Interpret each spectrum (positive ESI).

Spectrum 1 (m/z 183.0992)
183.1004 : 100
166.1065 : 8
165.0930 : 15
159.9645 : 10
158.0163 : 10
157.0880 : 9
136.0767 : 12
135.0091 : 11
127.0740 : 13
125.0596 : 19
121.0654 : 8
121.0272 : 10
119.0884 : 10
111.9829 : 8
Reads as inorganic or metal-containing ion. A better scan would help confirm this. tR 44 s.

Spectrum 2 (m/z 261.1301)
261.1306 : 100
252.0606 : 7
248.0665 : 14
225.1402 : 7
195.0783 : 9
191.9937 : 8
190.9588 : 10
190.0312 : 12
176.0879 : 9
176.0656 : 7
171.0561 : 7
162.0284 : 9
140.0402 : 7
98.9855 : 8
Best ion formula, uncertain: C10H22NaO6+. This ion alone may not settle the call. tR 38 s.

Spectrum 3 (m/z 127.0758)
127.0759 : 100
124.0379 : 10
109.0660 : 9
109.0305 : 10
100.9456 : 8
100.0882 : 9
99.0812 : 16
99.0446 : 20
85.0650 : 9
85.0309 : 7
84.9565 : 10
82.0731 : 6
Best ion formula, uncertain: C7H11O2+. tR 36 s.

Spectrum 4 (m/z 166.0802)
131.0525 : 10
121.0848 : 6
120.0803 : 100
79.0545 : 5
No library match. No formula scored well. tR 33 s.

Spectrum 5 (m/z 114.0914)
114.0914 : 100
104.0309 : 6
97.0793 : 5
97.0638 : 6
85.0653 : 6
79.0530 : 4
Composition C6H12NO+; not identified further. tR 52 s.

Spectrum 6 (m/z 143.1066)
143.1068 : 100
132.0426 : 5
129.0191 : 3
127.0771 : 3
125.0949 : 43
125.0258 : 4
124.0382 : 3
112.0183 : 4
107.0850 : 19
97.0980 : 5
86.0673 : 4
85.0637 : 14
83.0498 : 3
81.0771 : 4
Likely formula C8H14O2 ([M+H]+, ion C8H15O2+). A better scan would help confirm this. tR 46 s.
Possible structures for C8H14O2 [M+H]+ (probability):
CCCC1CCCC(=O)O1, p=0.07
gamma-Octanolactone, CCCCC1CCC(=O)O1, p=0.03
4-hydroxy-6-methylhept-3-en-2-one, CC(=O)C=C(O)CC(C)C, p=0.03
other, p=0.87

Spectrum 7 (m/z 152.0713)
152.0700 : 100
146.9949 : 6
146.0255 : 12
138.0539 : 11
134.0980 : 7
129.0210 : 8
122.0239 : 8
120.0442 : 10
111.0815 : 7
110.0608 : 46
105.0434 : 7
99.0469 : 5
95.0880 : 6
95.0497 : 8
Likely formula C8H9NO2 ([M+H]+, ion C8H10NO2+). A better scan would help confirm this. tR 34 s.
Possible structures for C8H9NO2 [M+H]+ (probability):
Acetaminophen, CC(=O)Nc1ccc(O)cc1, p=0.17
N-[(E)-2-(furan-3-yl)ethenyl]acetamide, CC(=O)NC=Cc1ccoc1, p=0.05
other, p=0.78

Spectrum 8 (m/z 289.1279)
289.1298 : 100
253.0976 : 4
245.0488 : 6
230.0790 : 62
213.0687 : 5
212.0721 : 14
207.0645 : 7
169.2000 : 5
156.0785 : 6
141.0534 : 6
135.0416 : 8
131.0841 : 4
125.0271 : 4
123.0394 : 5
Best ion formula, uncertain: C14H17N4O3+. A better scan would help confirm this. tR 39 s.
